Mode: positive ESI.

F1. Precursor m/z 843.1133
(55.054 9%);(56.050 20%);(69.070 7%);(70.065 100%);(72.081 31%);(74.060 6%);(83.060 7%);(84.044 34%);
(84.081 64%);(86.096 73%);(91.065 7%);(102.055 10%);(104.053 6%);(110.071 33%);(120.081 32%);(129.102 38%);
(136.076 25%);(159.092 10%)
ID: By mass alone: 159.092 C10H11N2+, 110.071 C5H8N3+, 102.055 C4H8NO2+, 86.096 C5H12N+, 84.081 C5H10N+, 84.044 C4H6NO+, 83.060 C4H7N2+, 74.060 C3H8NO+, 72.081 C4H10N+, 70.065 C4H8N+, 69.070 C5H9+, 56.050 C3H6N+, 55.054 C4H7+. Retention time: 5.0 min.

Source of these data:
Source: Mus musculus
Acquired on: Q Exactive
Sample metadata: material: liver; extract: 70% methanol
Project: BAAT knockout mouse metabolome
Accession: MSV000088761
